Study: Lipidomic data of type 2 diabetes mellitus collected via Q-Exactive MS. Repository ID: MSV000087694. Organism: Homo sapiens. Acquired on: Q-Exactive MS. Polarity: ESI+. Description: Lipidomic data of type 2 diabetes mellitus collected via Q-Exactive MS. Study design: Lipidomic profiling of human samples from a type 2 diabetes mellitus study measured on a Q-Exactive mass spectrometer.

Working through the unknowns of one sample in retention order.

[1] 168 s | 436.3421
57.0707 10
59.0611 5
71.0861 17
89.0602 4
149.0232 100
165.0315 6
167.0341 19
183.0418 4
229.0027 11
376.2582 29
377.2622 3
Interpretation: Ion C26H46NO4+, likely [M+NH4]+ of C26H42O4; structure open. Likely class: Benzene and substituted derivatives. This scan alone may not settle the call.

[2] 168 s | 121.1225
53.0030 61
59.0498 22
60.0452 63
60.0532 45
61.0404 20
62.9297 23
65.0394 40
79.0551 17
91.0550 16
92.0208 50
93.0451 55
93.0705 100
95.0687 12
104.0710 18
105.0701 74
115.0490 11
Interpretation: Unassigned.

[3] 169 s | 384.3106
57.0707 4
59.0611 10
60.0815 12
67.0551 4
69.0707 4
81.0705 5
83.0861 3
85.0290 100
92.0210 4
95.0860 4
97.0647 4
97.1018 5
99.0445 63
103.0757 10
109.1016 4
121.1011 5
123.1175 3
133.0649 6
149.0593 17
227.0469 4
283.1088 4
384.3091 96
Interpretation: Formula candidates: C22H42NO4+ (score 0.84, explains 68%). The first would be C22H41NO4 as [M+H]+. If C22H42NO4+: assigned ions: 149.0593 C9H9O2+, 133.0649 C9H9O+, 103.0757 C5H11O2+, 99.0445 C5H7O2+, 85.0290 C4H5O2+, 60.0815 C3H10N+.

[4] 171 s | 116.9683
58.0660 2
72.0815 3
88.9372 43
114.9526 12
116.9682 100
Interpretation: Likely inorganic or metal-containing ion.

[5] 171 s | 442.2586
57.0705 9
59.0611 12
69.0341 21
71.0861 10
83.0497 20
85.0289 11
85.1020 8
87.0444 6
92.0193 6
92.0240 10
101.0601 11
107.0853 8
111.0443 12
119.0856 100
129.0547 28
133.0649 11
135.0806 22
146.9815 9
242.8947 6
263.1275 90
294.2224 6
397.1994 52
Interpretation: Small ions: 135.0806 C9H11O+, 129.0547 C6H9O3+, 119.0856 C9H11+, 111.0443 C6H7O2+, 101.0601 C5H9O2+, 85.0289 C4H5O2+, 83.0497 C5H7O+, 69.0341 C4H5O+.

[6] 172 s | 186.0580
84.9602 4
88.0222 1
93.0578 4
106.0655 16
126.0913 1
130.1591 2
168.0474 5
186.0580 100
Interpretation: Mass differences fit H2O to 168.0474. Ion formula probably C8H12NO2S+.

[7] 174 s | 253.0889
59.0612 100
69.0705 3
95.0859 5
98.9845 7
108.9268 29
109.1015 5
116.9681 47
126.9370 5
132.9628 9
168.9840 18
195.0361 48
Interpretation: Small ions: 109.1015 C8H13+, 95.0859 C7H11+.

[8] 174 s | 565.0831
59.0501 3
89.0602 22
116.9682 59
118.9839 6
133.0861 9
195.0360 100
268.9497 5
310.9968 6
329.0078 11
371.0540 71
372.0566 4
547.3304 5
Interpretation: Small ions: 133.0861 C6H13O3+, 89.0602 C4H9O2+. Commonly read as 89.0602 (polyethylene glycol unit), though other structures fit.

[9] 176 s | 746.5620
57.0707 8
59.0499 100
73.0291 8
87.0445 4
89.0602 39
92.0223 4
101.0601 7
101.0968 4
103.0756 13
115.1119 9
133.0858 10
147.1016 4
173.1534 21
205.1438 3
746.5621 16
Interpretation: Fragment formulas: 173.1534 C10H21O2+, 89.0602 C4H9O2+, 59.0499 C3H7O+. Ion C37H80NO13+, likely [M+NH4]+ of C37H76O13; structure open. Likely class: Organooxygen compounds.

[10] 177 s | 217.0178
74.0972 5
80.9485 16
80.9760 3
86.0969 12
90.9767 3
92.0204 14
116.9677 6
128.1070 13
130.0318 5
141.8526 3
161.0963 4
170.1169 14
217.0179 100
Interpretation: Unknown.

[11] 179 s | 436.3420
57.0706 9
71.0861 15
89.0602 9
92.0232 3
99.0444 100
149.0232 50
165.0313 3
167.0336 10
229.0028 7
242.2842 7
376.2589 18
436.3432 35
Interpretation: Tentatively Diisononyl phthalate, CC(C)CCCCCCOC(=O)c1ccccc1C(=O)OCCCCCCC(C)C or a related isomer (C26H42O4, [M+NH4]+). Likely class: Benzene and substituted derivatives. This scan alone may not settle the call.
Possible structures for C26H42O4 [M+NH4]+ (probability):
- Diisononyl phthalate, CC(C)CCCCCCOC(=O)c1ccccc1C(=O)OCCCCCCC(C)C: 50%
- Dinonyl phthalate, CCCCCCCCCOC(=O)c1ccccc1C(=O)OCCCCCCCCC: 3%
- other: 47%

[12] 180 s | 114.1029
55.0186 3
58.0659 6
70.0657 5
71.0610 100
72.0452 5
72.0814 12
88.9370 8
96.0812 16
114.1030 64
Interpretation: Ion C5H12N3+, likely [M+H]+ of C5H11N3; structure open.

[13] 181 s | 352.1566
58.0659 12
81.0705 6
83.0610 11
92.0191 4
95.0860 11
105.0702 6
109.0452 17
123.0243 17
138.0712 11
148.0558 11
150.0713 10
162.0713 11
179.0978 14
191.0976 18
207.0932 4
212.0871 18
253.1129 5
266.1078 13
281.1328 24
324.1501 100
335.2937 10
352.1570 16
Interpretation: Small ions: 105.0702 C8H9+, 95.0860 C7H11+, 83.0610 C4H7N2+, 81.0705 C6H9+.

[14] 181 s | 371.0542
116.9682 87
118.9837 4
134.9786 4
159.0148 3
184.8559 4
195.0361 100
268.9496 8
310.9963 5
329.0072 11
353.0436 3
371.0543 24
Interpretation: Likely metal adduct ion.

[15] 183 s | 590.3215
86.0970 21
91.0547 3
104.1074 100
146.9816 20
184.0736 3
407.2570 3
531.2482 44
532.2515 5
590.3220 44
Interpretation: Fragments: 531.2482 C27H41NaO7P+, 104.1074 C5H14NO+. A weak lead: LPC 22:6, C30H50NO7P, [M+Na]+.

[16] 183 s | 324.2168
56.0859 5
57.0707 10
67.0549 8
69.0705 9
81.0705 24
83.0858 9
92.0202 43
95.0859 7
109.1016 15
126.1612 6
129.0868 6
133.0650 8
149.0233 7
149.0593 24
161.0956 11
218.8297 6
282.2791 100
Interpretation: Assigned ions: 149.0593 C9H9O2+, 109.1016 C8H13+, 81.0705 C6H9+. Ion formula probably C18H30NO4+. Some main peaks are unassigned, so the spectrum may be mixed.

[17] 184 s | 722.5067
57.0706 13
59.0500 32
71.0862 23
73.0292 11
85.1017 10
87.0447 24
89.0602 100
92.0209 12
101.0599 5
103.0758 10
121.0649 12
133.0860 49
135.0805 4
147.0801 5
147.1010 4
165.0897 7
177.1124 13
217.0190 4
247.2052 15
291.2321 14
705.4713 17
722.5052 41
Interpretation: Assigned ions: 133.0860 C6H13O3+, 89.0602 C4H9O2+, 87.0447 C4H7O2+, 59.0500 C3H7O+. Tentatively CCCCCCCCCc1ccc(OCCOCCOCCOCCOCCOCCOCCOCCOCCOCCOCCO)cc1 or a related isomer (C37H68O12, [M+NH4]+). Likely class: Phenol ethers.
Possible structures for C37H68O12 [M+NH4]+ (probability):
- CCCCCCCCCc1ccc(OCCOCCOCCOCCOCCOCCOCCOCCOCCOCCOCCO)cc1: 37%
- CCCCCCC(C)(C)c1ccc(OCCOCCOCCOCCOCCOCCOCCOCCOCCOCCOCCO)cc1: 11%
- CCC(C)CCC(CC)c1ccc(OCCOCCOCCOCCOCCOCCOCCOCCOCCOCCOCCO)cc1: 6%
- other: 46%

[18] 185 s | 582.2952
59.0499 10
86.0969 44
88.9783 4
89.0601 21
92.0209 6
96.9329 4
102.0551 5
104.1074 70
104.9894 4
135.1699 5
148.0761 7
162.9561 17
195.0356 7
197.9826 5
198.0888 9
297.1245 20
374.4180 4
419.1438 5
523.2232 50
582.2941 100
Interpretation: Mass differences fit C3H9N to 523.2232. Ion formula probably C28H50KNO7P+. This scan alone may not settle the call.

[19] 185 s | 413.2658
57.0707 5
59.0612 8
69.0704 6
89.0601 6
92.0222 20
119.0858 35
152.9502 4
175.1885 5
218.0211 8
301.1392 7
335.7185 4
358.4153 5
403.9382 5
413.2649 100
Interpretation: Ion formula probably C24H38NaO4+. This scan alone may not settle the call.

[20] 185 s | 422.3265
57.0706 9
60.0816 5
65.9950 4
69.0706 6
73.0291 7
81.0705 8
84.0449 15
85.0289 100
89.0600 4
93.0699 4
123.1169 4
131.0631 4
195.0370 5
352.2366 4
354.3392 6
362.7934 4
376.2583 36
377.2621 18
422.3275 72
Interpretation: Ion formula probably C25H44NO4+. Likely class: Fatty Acyls. This scan alone may not settle the call.

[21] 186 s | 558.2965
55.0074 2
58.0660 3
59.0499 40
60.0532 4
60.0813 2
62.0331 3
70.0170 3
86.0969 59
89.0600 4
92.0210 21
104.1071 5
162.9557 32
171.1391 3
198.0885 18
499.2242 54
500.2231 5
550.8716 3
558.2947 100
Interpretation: Mass differences fit C3H9N to 499.2242. Ion formula probably C26H50KNO7P+. This scan alone may not settle the call.

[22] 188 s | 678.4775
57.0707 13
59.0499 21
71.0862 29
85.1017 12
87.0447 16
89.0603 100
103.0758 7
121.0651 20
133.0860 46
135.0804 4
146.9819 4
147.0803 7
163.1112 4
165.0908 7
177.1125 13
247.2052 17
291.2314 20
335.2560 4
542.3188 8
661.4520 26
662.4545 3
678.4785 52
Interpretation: Mass differences fit NH3 to 661.4520. Fragments: 661.4520 C35H65O11+, 133.0860 C6H13O3+, 121.0651 C8H9O+, 89.0603 C4H9O2+, 71.0862 C5H11+, 59.0499 C3H7O+. Tentatively CC(C)CCCCCCc1ccc(OCCOCCOCCOCCOCCOCCOCCOCCOCCOCCO)cc1 or a related isomer (C35H64O11, [M+NH4]+). Likely class: Phenol ethers.
Possible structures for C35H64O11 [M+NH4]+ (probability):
- CCCCCCCCCc1ccc(OCCOCCOCCOCCOCCOCCOCCOCCOCCOCCO)cc1: 29%
- CCCCCCC(C)(C)c1ccc(OCCOCCOCCOCCOCCOCCOCCOCCOCCOCCO)cc1: 14%
- CC(C)C(C)CC(C)(C)c1ccc(OCCOCCOCCOCCOCCOCCOCCOCCOCCOCCO)cc1: 6%
- CC(C)CCCCCCc1ccc(OCCOCCOCCOCCOCCOCCOCCOCCOCCOCCO)cc1: 3%
- other: 48%
